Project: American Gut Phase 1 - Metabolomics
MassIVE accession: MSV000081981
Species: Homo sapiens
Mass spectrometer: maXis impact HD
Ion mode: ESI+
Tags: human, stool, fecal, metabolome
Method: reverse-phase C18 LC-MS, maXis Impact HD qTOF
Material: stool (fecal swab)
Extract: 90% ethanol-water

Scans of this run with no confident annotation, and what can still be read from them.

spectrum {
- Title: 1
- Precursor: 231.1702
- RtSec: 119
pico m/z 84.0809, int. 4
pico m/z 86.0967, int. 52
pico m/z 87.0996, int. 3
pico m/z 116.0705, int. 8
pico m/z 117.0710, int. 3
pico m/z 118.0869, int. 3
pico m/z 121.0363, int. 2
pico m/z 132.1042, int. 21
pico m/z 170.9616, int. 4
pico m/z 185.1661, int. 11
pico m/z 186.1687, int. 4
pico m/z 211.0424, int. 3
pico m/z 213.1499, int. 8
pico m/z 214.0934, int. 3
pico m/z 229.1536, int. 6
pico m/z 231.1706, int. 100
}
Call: Ion C11H23N2O3+, likely [M+H]+ of C11H22N2O3; structure open. Class: Carboxylic acids and derivatives. A better scan would help confirm this. Estimated probability 0.93.
Peak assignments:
84.0809 = C5H10N+ (C6H13NO3 lost)
86.0967 = C5H12N+ (C6H11NO3 lost)
116.0705 = C5H10NO2+ (C6H13NO lost)
118.0869 = C5H12NO2+ (C6H11NO lost)
185.1661 = C10H21N2O+ (CH2O2 lost)
231.1706 = C11H23N2O3+ precursor
Structure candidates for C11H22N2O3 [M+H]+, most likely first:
Valylleucine, CC(C)CC(NC(=O)C(N)C(C)C)C(=O)O (0.07)
ValylIsoleucine, CCC(C)C(NC(=O)C(N)C(C)C)C(=O)O (0.06)
Leucylvaline, CC(C)CC(N)C(=O)NC(C(=O)O)C(C)C (0.05)
CCCCNCC(=O)NC(C(=O)O)C(C)C (0.03)
2-(5-aminopentanoylamino)-4-methylpentanoic acid, CC(C)CC(NC(=O)CCCCN)C(=O)O (0.03)
not listed (0.76)

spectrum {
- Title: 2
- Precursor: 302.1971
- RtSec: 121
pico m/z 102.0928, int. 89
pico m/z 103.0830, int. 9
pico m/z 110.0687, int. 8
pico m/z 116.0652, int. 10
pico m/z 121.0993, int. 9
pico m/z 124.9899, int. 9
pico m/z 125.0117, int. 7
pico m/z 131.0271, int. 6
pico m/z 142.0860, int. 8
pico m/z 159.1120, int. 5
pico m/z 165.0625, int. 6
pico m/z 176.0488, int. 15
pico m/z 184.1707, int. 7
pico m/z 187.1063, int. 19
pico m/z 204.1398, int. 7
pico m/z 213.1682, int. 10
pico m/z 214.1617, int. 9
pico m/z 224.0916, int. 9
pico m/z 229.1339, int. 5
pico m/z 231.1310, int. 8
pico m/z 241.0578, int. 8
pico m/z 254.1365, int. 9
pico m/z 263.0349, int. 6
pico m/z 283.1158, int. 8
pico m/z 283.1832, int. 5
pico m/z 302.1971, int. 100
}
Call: Best ion formula, uncertain: C15H28NO5+. A better scan would help confirm this.

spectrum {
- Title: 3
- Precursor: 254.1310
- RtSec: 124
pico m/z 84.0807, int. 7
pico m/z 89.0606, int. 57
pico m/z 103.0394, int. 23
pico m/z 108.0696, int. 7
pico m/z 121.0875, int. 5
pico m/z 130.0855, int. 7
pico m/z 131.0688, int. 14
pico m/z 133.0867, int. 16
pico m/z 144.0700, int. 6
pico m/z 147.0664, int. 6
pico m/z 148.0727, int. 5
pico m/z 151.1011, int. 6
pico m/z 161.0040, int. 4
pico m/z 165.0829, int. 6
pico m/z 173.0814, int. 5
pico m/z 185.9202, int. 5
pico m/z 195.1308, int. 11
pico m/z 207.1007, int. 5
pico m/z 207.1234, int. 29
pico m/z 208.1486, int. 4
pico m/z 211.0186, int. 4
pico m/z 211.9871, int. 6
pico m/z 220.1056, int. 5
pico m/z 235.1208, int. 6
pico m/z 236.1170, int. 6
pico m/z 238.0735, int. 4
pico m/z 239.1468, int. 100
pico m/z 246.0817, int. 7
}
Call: Small ions: 84.0807 C5H10N+. No formula scored well. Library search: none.

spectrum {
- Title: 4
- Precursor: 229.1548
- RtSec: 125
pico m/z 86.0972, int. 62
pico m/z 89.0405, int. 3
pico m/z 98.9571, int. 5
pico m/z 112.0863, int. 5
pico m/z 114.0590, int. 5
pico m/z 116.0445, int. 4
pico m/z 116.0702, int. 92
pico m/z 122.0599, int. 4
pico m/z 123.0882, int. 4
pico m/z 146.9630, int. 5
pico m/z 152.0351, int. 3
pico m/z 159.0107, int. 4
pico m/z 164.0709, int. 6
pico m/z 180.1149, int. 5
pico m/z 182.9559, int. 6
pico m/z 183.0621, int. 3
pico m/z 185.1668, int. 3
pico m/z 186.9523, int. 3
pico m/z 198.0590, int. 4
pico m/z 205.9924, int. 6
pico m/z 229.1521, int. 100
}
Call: Small ions: 116.0702 C5H10NO2+, 86.0972 C5H12N+. Tentative formulas, best first: C11H21N2O3+ (40% of fragment height). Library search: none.

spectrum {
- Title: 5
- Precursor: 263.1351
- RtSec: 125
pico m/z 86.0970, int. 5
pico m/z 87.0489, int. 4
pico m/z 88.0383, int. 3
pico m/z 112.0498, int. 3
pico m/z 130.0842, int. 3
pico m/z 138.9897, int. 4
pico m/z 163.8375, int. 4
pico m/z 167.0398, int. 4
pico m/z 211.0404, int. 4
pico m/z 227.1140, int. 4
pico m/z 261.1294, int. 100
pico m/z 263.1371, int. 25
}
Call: Best ion formula, uncertain: C12H20N2NaO3+. Another ion of the same compound would help confirm this.

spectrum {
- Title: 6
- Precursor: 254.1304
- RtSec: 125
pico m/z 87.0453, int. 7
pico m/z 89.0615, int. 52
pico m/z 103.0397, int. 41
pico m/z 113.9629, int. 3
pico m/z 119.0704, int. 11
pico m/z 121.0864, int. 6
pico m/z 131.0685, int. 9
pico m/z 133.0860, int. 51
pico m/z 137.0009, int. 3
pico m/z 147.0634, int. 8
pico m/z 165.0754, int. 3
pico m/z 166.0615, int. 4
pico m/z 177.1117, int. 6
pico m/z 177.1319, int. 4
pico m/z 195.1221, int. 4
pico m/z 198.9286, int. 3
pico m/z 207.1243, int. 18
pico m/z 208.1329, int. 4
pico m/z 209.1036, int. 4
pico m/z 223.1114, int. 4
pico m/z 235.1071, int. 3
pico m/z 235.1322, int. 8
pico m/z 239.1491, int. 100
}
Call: No formula scored well. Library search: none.

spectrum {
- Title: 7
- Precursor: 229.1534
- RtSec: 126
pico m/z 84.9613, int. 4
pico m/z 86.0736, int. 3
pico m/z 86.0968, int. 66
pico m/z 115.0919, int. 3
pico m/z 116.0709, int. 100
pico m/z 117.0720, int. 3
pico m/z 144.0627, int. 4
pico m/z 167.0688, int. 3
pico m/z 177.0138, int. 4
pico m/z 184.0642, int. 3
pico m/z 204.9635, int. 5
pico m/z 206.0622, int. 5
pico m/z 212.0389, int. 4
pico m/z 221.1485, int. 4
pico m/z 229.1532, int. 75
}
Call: Small ions: 116.0709 C5H10NO2+, 86.0968 C5H12N+. Tentative formulas, best first: C11H21N2O3+ (46% of fragment height). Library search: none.

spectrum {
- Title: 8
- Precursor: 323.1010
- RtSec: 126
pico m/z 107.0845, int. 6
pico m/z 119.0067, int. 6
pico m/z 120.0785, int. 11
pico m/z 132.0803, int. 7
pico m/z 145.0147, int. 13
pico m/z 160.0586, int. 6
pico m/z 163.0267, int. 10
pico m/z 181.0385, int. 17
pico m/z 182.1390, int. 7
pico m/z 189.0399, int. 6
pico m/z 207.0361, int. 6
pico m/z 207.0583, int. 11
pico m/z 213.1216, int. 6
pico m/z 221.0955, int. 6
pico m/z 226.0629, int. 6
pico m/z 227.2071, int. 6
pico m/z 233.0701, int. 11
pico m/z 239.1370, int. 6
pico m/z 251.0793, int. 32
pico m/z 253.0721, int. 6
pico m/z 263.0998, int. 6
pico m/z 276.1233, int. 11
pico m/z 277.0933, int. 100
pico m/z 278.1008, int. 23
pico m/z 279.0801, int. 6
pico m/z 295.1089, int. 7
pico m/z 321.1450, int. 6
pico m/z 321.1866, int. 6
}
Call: Reads as metal adduct ion. Estimated probability 0.51.

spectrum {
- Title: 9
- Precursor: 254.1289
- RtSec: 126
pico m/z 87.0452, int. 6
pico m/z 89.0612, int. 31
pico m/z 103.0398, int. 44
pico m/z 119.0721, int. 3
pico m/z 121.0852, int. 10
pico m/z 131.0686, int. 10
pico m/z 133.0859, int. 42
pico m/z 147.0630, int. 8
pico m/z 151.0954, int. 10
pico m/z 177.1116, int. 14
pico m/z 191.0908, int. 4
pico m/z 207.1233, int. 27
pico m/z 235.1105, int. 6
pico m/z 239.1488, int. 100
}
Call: Small ions: 103.0398 C4H7O3+, 87.0452 C4H7O2+. No formula scored well. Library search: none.

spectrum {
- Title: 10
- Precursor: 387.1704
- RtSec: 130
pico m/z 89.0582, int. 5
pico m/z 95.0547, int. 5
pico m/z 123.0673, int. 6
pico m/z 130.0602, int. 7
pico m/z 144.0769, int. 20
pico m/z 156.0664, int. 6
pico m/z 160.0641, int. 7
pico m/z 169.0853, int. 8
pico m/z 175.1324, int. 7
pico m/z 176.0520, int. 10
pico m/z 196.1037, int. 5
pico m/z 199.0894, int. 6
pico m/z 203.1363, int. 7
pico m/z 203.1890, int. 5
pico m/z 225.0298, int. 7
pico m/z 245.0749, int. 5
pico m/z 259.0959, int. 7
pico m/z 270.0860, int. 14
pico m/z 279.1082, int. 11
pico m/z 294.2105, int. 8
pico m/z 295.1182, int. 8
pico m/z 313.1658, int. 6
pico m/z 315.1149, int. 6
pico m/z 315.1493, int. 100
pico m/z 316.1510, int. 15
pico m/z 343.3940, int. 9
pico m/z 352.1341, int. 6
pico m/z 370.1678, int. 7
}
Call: Small ions: 156.0664 C7H10NO3+, 144.0769 C5H10N3O2+. No formula scored well. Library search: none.

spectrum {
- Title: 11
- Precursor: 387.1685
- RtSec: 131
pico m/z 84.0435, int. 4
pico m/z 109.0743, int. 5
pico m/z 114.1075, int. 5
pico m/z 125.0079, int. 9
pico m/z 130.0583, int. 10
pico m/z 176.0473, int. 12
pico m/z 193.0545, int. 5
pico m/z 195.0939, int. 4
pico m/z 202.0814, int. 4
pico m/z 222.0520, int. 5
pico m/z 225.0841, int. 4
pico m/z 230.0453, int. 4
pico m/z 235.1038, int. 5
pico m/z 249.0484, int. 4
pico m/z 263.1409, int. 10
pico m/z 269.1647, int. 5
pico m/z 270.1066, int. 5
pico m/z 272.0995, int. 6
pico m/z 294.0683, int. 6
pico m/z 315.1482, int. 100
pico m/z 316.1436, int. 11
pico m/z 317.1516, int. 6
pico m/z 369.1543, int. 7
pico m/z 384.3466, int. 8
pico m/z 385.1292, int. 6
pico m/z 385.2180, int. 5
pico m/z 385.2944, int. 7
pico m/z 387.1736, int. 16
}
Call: Best ion formula, uncertain: C22H24N2NaO3+. Estimated probability 0.53.
Peak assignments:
109.0743 = C4H10N2Na+
176.0473 = C11H7NNa+
222.0520 = C12H9NNaO2+ (C10H15NO lost)
316.1436 = C20H21NaO2+•
387.1736 = C22H24N2NaO3+ precursor

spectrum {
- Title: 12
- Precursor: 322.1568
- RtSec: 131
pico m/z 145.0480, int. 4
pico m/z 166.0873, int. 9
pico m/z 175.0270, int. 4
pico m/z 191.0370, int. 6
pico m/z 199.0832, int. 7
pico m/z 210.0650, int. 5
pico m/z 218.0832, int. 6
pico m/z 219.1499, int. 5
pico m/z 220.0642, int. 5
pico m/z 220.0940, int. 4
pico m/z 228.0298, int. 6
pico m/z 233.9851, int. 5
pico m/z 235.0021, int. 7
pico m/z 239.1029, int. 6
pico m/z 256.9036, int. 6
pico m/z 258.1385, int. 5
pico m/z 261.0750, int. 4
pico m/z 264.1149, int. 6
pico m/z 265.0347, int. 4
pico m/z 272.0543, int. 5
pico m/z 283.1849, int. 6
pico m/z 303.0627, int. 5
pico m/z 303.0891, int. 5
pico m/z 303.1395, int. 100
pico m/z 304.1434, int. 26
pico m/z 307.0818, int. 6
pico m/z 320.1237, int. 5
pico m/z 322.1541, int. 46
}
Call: Tentative formulas, best first: C16H21FN3O3+ (46% of fragment height); C17H25NO3P+ (34% of fragment height). If right, neutral C16H20FN3O3, [M+H]+. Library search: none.

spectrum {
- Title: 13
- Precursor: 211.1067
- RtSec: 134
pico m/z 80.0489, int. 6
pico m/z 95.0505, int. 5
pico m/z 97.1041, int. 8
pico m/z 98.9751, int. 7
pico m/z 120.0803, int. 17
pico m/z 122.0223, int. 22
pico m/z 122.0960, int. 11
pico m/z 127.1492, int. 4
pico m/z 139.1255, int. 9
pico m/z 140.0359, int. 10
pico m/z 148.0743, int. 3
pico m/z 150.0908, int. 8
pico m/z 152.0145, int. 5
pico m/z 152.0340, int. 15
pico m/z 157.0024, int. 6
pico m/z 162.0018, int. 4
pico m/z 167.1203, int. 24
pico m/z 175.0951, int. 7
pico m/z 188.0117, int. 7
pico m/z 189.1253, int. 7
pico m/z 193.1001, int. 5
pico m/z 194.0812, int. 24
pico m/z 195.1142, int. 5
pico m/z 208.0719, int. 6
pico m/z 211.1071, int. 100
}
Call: The ion is C10H15N2O3+. A better scan would help confirm this.

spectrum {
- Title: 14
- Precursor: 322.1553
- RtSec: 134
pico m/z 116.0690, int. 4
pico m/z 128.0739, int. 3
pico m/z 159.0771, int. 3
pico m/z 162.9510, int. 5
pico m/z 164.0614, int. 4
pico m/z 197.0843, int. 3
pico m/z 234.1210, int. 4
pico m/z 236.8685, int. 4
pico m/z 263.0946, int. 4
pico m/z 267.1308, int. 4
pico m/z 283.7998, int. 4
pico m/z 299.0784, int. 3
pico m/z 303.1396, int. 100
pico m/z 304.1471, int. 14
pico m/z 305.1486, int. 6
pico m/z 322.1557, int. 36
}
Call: Best ion formula, uncertain: C19H20N3O2+. A better scan would help confirm this.

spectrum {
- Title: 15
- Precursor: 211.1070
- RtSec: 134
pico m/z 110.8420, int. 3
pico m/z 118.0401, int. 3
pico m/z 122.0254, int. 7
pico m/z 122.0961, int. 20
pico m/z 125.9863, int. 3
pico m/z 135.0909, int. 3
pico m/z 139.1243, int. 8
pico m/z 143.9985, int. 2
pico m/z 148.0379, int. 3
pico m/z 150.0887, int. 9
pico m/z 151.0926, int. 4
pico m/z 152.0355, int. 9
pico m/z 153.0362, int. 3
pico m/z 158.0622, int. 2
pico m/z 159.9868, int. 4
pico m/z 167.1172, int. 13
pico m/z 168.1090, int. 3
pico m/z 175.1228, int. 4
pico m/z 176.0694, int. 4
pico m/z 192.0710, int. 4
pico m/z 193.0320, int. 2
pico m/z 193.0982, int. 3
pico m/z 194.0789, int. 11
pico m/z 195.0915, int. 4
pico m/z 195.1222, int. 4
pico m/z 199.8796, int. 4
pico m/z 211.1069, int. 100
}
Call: Best ion formula, uncertain: C10H15N2O3+.
